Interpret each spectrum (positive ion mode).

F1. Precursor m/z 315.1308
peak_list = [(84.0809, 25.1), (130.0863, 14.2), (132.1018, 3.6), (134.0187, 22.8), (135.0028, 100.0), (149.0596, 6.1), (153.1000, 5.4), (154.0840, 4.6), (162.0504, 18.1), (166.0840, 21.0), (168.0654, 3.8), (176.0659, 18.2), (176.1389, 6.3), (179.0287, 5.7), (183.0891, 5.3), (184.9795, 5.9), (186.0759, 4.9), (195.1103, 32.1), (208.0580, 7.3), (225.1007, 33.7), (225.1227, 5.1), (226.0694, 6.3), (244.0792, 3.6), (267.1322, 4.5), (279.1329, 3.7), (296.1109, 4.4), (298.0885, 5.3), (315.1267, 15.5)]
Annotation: Best ion formula, uncertain: C15H20N2NaO4+. A better scan would help confirm this. Retention time: 19 s.

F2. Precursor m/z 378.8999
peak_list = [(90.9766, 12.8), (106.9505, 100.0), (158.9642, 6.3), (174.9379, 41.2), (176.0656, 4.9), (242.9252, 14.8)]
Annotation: Likely inorganic or metal-containing ion. Retention time: 18 s.

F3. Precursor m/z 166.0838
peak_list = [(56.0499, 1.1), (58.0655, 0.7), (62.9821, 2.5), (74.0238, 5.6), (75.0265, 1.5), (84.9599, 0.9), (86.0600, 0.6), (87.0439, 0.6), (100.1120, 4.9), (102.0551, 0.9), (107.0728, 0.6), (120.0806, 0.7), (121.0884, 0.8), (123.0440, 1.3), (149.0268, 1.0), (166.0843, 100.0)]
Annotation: The ion is C7H13NNaO2+. Another ion of the same compound would help confirm this. Retention time: 16 s.

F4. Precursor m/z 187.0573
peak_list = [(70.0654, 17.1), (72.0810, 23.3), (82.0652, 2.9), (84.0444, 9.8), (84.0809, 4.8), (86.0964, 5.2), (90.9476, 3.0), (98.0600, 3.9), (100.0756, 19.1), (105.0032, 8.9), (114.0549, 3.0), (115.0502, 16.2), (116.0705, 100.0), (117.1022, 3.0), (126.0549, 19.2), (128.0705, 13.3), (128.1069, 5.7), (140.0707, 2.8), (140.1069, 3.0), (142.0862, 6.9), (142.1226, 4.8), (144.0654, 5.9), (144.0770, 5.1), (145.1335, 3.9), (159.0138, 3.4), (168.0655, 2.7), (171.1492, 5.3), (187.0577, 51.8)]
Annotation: Small ions: 115.0502 C4H7N2O2+, 84.0444 C4H6NO+. Retention time: 21 s.

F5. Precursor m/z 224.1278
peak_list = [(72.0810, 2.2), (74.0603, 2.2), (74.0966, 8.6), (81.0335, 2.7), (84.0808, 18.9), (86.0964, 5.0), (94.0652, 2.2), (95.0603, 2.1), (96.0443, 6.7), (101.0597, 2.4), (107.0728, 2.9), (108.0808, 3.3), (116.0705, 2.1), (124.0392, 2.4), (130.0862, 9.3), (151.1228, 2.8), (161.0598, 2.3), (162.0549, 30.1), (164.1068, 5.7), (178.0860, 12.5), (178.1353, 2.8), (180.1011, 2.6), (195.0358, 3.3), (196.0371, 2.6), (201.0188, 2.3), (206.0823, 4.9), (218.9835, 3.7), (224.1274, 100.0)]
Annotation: Best ion formula, uncertain: C12H18NO3+. Retention time: 22 s.
Peaks:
- 72.0810: C4H10N+
- 74.0603: C3H8NO+
- 74.0966: C4H12N+
- 81.0335: C5H5O+
- 84.0808: C5H10N+
- 86.0964: C5H12N+
- 94.0652: C6H8N+
- 96.0443: C5H6NO+
- 101.0597: C5H9O2+
- 108.0808: C7H10N+
- 116.0705: C5H10NO2+
- 124.0392: C6H6NO2+
- 130.0862: C6H12NO2+ loss of C6H6O
- 161.0598: C10H9O2+ loss of C2H9NO
- 162.0549: C9H8NO2+ loss of C3H10O
- 164.1068: C10H14NO+ loss of C2H4O2
- 178.0860: C10H12NO2+ loss of C2H6O
- 180.1011: C10H14NO2+ loss of C2H4O
- 224.1274: precursor

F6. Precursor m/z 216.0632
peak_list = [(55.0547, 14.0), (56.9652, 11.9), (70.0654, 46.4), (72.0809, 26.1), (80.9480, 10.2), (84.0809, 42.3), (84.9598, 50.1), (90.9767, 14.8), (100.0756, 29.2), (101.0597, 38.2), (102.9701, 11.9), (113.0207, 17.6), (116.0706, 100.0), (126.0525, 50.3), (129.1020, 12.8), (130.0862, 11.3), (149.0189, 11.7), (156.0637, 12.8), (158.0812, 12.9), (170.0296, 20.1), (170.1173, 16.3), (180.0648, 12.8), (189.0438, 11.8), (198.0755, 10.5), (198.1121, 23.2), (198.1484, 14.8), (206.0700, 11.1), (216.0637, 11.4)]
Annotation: Best ion formula, uncertain: C5H15NO6P+. This spectrum alone may not be enough to confirm it. Retention time: 19 s.

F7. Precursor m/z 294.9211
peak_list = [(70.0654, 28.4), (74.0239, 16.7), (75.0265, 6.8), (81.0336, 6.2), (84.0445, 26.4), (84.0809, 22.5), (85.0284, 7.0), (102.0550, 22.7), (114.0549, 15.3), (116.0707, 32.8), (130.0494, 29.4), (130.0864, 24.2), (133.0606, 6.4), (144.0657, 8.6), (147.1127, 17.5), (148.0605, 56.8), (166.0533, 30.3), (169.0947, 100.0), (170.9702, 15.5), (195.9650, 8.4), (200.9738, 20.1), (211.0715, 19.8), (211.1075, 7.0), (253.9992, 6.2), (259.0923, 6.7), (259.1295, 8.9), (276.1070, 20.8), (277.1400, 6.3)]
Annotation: Likely inorganic or metal-containing ion. A better scan would help confirm this. Retention time: 15 s.

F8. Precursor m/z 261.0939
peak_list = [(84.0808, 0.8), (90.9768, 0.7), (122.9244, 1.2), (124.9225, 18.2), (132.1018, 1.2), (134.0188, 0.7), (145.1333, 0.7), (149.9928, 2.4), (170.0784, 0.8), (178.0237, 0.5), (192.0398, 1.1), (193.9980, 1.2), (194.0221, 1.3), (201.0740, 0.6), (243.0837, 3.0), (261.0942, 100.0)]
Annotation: Neutral losses: H2O to 243.0837. Retention time: 17 s.

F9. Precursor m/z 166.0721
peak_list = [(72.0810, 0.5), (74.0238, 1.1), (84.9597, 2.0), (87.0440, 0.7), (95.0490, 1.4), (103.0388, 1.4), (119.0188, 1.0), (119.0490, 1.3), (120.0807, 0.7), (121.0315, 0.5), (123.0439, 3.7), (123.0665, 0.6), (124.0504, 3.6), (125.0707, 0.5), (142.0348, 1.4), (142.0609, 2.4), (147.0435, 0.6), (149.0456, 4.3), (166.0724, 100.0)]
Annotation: Likely formula C6H7N5O ([M+H]+, ion C6H8N5O+). Retention time: 21 s.

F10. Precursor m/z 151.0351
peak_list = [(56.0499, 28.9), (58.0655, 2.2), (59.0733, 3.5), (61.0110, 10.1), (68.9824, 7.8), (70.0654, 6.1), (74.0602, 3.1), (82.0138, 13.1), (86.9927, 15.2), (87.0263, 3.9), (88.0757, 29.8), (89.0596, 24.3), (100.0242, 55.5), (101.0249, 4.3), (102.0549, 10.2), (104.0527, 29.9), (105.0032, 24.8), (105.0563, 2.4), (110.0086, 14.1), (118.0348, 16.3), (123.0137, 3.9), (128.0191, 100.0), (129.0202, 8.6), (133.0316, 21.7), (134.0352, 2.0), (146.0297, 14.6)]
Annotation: Likely magnesium adduct ion: MgC5H7N2O2+. A better scan would help confirm this. Retention time: 20 s.

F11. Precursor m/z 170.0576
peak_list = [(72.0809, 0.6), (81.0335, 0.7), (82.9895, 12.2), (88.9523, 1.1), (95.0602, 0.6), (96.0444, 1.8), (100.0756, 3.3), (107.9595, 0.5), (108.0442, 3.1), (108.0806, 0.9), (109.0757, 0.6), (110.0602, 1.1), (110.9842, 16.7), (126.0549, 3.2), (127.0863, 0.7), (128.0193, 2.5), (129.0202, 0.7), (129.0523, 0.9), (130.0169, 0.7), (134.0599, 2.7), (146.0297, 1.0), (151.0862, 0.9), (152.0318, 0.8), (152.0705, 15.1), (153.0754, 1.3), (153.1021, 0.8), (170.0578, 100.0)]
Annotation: Likely formula C6H13NO2 ([M+K]+, ion C6H13KNO2+). Another ion of the same compound would help confirm this. Retention time: 18 s.
Peaks:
- 81.0335: C5H5O+ loss of CH8KNO
- 82.9895: C2H4KO+ loss of C4H9NO
- 100.0756: C5H10NO+ loss of CH3KO
- 110.9842: C3H4KO2+ loss of C3H9N
- 170.0578: precursor

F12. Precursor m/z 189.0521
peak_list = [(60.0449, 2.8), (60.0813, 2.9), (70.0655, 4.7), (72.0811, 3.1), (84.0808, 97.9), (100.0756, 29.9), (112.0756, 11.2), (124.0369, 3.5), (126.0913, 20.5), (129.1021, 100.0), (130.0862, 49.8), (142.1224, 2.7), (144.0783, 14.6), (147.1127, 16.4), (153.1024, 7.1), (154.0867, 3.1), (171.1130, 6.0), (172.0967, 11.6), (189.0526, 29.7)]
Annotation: Small ions: 112.0756 C6H10NO+, 100.0756 C5H10NO+, 84.0808 C5H10N+. Retention time: 17 s.

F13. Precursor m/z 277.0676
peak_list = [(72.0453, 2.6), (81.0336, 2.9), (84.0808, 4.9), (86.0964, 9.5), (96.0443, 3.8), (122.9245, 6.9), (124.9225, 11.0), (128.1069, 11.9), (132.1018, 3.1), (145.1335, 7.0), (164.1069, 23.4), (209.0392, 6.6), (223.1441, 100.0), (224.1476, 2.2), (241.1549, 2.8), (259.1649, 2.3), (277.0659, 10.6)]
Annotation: Best ion formula, uncertain: C12H14NaO6+. Another ion of the same compound would help confirm this. Some main peaks are unassigned, so the spectrum may be mixed. Retention time: 18 s.

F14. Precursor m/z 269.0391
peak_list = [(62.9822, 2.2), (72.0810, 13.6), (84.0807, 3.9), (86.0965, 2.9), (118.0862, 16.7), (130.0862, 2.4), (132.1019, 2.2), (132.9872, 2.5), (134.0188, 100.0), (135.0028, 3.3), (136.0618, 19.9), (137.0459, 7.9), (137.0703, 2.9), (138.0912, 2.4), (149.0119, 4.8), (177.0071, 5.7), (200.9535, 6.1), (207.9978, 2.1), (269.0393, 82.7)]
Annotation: Formula candidates: C8H11F2N2O4S+ (score 1.00, explains 50%). Top candidate: [M+H]+ of C8H10F2N2O4S. Retention time: 19 s.

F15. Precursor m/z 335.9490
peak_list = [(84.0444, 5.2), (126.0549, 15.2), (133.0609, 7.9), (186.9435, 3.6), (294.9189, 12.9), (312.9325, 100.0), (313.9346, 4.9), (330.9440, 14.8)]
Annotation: Likely inorganic or metal-containing ion. A better scan would help confirm this. Retention time: 14 s.

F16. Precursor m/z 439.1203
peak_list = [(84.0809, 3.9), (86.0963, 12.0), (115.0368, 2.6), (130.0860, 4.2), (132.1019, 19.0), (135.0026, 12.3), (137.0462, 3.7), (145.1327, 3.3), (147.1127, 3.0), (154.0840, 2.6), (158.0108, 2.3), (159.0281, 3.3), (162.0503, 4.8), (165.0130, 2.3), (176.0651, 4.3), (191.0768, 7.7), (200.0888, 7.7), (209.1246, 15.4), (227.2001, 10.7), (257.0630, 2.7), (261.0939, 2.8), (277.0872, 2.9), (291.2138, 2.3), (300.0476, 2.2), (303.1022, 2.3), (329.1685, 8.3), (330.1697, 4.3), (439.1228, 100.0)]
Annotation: Small ions: 147.1127 C6H15N2O2+, 132.1019 C6H14NO2+, 86.0963 C5H12N+, 84.0809 C5H10N+. Retention time: 20 s.

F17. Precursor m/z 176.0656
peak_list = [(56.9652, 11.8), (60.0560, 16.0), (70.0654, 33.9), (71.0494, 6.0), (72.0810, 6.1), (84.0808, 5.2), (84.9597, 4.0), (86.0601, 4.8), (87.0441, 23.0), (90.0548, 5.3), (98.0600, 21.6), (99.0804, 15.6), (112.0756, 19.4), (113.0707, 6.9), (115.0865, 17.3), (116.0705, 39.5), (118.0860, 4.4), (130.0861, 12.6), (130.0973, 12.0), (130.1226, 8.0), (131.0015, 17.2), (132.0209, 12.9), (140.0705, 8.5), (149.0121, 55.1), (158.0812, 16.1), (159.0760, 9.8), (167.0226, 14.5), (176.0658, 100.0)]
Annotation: Small ions: 113.0707 C5H9N2O+, 98.0600 C5H8NO+, 90.0548 C3H8NO2+. Retention time: 18 s.

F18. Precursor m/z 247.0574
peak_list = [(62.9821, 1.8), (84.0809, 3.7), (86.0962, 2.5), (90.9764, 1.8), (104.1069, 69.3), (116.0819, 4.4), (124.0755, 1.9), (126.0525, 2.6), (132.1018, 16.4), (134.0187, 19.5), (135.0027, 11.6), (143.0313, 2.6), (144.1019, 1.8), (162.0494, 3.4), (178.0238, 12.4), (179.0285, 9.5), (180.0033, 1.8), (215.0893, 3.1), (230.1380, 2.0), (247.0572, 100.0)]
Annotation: Best ion formula, uncertain: C8H16KO6+. Another ion of the same compound would help confirm this. Retention time: 18 s.

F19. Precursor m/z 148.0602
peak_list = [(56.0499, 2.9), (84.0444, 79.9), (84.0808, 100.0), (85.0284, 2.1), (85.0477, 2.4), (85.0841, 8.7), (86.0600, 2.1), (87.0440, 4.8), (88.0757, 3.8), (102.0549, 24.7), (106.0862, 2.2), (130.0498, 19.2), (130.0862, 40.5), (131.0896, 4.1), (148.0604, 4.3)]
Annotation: Best structure, with high confidence: glutamic acid, NC(CCC(=O)O)C(=O)O (C5H9NO4, [M+H]+). Retention time: 20 s.

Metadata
Source: Homo sapiens
MS platform: Q Exactive
Study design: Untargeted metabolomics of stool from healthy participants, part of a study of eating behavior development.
Run details: clinical group: healthy; method: C18 RP-UHPLC, Q Exactive, positive mode; material: stool; extract: ethanol-water (9:1)
Title: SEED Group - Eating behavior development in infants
